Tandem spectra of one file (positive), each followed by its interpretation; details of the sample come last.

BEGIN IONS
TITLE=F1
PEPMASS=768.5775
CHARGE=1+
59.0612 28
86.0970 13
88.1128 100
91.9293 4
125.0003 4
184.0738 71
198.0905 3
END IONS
Low-mass fragments fit 88.1128 C5H14N+, 86.0970 C5H12N+, 59.0612 C2H7N2+. Formula: undetermined. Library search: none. It comes off at 629 s.

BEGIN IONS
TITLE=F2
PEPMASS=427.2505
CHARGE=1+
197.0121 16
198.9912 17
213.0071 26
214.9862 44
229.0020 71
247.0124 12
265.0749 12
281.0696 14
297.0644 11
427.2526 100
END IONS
Formula: undetermined. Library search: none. It comes off at 736 s.

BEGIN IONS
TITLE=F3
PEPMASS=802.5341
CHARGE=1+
71.0864 10 C5H11+
86.0972 63 C5H12N+
91.0551 11 C7H7+
95.0863 10 C7H11+
146.9821 100 C2H5NaO4P+
184.0739 26
619.4708 42
620.4745 13
743.4623 29 C41H69NaO8P+ loss of C3H9N
802.5375 76 C44H78NNaO8P+ (precursor)
END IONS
The ion is C44H78NNaO8P+. It comes off at 675 s.

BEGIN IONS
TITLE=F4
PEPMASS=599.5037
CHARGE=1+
57.0707 30 C4H9+
59.0612 29
67.0550 29 C5H7+
71.0864 33 C5H11+
81.0706 34 C6H9+
88.1127 48
91.0546 34 C7H7+
95.0862 42 C7H11+
313.2734 39 C19H37O3+
599.5049 100 C39H67O4+ (precursor)
END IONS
Tentative composition C39H67O4+. It comes off at 609 s.

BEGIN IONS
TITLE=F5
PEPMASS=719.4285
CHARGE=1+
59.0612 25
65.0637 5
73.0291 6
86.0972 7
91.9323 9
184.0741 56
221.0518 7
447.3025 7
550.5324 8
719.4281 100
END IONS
Low-mass fragments fit 86.0972 C5H12N+, 73.0291 C3H5O2+, 59.0612 C2H7N2+. Formula: undetermined. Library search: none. It comes off at 620 s.

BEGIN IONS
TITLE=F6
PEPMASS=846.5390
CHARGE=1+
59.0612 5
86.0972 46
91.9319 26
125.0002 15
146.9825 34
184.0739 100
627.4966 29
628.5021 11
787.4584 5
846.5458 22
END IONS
Low-mass fragments fit 86.0972 C5H12N+, 59.0612 C2H7N2+. Formula: undetermined. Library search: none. It comes off at 639 s.

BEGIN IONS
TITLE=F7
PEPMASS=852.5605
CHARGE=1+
67.0550 15 C5H7+
81.0707 17 C6H9+
86.0973 19
91.9317 12
95.0861 17 C7H11+
109.1015 10 C8H13+
146.9822 13
184.0739 100 C5H15NO4P+
575.5046 58 C37H67O4+
576.5078 16
END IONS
The ion is C43H83NO13P+. A better scan would help confirm this. It comes off at 626 s.

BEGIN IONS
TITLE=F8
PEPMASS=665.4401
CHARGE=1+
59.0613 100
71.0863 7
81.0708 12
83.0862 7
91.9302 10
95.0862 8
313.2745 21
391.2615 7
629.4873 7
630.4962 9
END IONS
Low-mass fragments fit 95.0862 C7H11+, 83.0862 C6H11+, 81.0708 C6H9+, 71.0863 C5H11+, 59.0613 C2H7N2+. Formula: undetermined. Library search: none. It comes off at 742 s.

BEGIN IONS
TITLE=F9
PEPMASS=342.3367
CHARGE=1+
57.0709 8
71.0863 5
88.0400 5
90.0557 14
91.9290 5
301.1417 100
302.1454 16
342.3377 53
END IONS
Low-mass fragments fit 90.0557 C3H8NO2+, 57.0709 C4H9+. Formula: undetermined. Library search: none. It comes off at 686 s.

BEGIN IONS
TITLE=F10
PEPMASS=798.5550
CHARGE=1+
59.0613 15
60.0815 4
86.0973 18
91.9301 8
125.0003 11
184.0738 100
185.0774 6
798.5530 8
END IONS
Low-mass fragments fit 86.0973 C5H12N+, 59.0613 C2H7N2+. Formula: undetermined. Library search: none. It comes off at 628 s.

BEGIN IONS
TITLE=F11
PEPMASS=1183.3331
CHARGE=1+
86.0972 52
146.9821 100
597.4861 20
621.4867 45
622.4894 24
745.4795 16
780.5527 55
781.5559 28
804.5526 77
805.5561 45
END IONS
Low-mass fragments fit 86.0972 C5H12N+. Formula: undetermined. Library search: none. It comes off at 743 s.

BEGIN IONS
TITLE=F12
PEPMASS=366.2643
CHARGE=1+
59.0612 5
69.0706 3
80.9486 4
81.0707 5 C6H9+
88.1128 100 C5H14N+
91.9317 5
95.0857 4 C7H11+
145.1014 5 C11H13+
265.3120 3
END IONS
Tentative composition C21H36NO4+. It comes off at 643 s.

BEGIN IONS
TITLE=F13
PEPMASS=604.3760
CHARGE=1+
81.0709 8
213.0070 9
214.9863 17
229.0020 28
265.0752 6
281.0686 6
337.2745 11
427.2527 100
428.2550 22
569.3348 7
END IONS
Low-mass fragments fit 81.0709 C6H9+. Formula: undetermined. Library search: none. It comes off at 743 s.

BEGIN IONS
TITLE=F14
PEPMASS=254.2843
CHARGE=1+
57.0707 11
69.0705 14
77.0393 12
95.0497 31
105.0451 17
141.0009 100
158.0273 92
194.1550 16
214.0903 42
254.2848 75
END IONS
Low-mass fragments fit 69.0705 C5H9+, 57.0707 C4H9+. Formula: undetermined. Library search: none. It comes off at 648 s.

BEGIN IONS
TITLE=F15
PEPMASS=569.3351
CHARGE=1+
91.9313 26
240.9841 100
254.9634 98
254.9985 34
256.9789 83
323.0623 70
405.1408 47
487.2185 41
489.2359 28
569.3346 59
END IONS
Formula: undetermined. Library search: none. It comes off at 738 s.

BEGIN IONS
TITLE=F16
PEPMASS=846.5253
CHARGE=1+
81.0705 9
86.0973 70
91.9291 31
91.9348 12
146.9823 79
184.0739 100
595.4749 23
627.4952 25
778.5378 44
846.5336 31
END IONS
Low-mass fragments fit 86.0973 C5H12N+, 81.0705 C6H9+. Formula: undetermined. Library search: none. It comes off at 669 s.

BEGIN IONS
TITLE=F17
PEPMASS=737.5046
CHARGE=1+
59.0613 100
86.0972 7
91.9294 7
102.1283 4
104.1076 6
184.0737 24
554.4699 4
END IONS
Low-mass fragments fit 104.1076 C5H14NO+, 86.0972 C5H12N+, 59.0613 C2H7N2+. Formula: undetermined. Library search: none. It comes off at 597 s.

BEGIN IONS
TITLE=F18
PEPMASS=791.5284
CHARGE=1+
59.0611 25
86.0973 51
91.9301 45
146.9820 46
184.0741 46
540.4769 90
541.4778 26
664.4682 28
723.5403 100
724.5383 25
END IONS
Low-mass fragments fit 86.0973 C5H12N+, 59.0611 C2H7N2+. Formula: undetermined. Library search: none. It comes off at 632 s.

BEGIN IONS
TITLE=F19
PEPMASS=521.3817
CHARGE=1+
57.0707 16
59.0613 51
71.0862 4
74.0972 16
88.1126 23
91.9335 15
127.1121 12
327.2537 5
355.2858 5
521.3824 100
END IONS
The ion is C29H54NaO6+. It comes off at 629 s.

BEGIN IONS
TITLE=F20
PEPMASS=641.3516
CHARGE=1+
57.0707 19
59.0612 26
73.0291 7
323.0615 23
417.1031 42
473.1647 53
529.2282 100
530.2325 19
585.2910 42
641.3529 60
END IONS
Mass differences fit C4H8 to 585.2910. Low-mass fragments fit 73.0291 C3H5O2+, 59.0612 C2H7N2+, 57.0707 C4H9+. Formula: undetermined. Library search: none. It comes off at 681 s.

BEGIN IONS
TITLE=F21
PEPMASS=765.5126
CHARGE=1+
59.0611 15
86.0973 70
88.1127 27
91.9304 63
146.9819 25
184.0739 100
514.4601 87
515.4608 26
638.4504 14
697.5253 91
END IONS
Low-mass fragments fit 88.1127 C5H14N+, 86.0973 C5H12N+, 59.0611 C2H7N2+. Formula: undetermined. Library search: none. It comes off at 610 s.

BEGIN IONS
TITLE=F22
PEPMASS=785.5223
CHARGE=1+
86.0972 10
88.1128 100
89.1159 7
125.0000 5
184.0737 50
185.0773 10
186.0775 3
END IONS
Low-mass fragments fit 88.1128 C5H14N+, 86.0972 C5H12N+. Formula: undetermined. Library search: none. It comes off at 683 s.

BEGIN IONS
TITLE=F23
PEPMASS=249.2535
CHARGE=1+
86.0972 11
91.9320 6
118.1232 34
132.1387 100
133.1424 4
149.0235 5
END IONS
Low-mass fragments fit 132.1387 C7H18NO+, 118.1232 C6H16NO+. Formula: undetermined. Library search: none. It comes off at 647 s.

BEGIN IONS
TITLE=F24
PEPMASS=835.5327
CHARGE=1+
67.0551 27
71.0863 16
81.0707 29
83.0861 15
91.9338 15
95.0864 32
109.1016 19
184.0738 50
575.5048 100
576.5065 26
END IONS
Low-mass fragments fit 109.1016 C8H13+, 95.0864 C7H11+, 83.0861 C6H11+, 81.0707 C6H9+, 71.0863 C5H11+, 67.0551 C5H7+. Formula: undetermined. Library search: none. It comes off at 629 s.

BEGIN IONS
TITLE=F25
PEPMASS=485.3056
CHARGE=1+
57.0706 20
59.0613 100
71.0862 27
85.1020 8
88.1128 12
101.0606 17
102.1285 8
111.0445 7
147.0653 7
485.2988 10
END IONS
Low-mass fragments fit 102.1285 C6H16N+, 88.1128 C5H14N+, 85.1020 C6H13+, 71.0862 C5H11+, 59.0613 C2H7N2+, 57.0706 C4H9+. Tentative formulas, best first: C25H45N2O5S+, score 0.19. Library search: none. It comes off at 642 s.

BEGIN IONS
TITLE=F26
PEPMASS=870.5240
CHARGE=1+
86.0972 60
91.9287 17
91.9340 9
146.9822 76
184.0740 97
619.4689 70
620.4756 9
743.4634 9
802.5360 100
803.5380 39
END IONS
Low-mass fragments fit 86.0972 C5H12N+. Formula: undetermined. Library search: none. It comes off at 670 s.

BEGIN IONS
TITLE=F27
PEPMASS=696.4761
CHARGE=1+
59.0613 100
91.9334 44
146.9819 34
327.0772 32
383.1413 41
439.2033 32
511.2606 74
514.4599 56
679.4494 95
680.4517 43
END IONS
Mass differences fit NH3 to 679.4494. Low-mass fragments fit 59.0613 C2H7N2+. Formula: undetermined. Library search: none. It comes off at 602 s.

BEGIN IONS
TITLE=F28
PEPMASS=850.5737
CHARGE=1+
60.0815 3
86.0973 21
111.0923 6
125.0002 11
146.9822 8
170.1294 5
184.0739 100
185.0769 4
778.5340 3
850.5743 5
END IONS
Low-mass fragments fit 111.0923 C6H11N2+, 86.0973 C5H12N+. Formula: undetermined. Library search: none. It comes off at 667 s.

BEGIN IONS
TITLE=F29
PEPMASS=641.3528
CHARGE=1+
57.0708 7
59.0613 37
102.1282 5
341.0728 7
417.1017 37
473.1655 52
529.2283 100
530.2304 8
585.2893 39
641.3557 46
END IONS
Low-mass fragments fit 102.1282 C6H16N+, 59.0613 C2H7N2+, 57.0708 C4H9+. Formula: undetermined. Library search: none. It comes off at 600 s.

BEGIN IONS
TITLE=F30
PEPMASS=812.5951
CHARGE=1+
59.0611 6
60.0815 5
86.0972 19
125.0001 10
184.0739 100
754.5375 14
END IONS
Low-mass fragments fit 86.0972 C5H12N+, 60.0815 C3H10N+, 59.0611 C2H7N2+. Formula: undetermined. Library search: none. It comes off at 637 s.

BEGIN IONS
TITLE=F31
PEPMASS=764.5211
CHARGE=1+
59.0612 37
67.0550 33 C5H7+
81.0706 36 C6H9+
88.1128 67 C5H14N+
91.9329 40
95.0861 29 C7H11+
102.1283 30 C6H16N+
184.0737 57 C5H15NO4P+
623.5052 100
624.5071 34
END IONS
Tentative composition C43H75NO8P+. Likely class: Glycerophospholipids. It comes off at 693 s.

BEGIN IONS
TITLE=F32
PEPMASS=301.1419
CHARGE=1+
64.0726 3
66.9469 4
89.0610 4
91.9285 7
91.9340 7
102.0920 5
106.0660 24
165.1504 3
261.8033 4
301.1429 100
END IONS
Low-mass fragments fit 106.0660 C7H8N+, 89.0610 C4H9O2+. Formula: undetermined. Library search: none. It comes off at 728 s.

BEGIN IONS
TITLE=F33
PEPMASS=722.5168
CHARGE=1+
67.0552 19 C5H7+
79.0552 16 C6H7+
81.0707 19 C6H9+
93.0707 19 C7H9+
95.0863 17 C7H11+
116.1439 100 C7H18N+
184.0742 23 C5H15NO4P+
282.2804 20 C18H36NO+
359.2589 58 C23H35O3+
364.2617 27 C18H39NO4P+
END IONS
The ion is C41H73NO7P+. A better scan would help confirm this. It comes off at 741 s.

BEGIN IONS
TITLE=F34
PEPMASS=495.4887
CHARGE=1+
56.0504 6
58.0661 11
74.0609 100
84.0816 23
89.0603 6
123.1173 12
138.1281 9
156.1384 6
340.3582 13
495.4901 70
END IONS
Low-mass fragments fit 123.1173 C9H15+, 89.0603 C4H9O2+, 84.0816 C5H10N+, 74.0609 C3H8NO+, 58.0661 C3H8N+, 56.0504 C3H6N+. Tentative formulas, best first: C31H63N2O2+, score 0.29. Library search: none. It comes off at 682 s.

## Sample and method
Sample origin: Homo sapiens
Instrument: Q-Exactive
Preparation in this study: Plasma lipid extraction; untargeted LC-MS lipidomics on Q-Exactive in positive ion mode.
Clinical group: normal control
Material: plasma
Method: positive mode LC-MS, Q-Exactive
Project: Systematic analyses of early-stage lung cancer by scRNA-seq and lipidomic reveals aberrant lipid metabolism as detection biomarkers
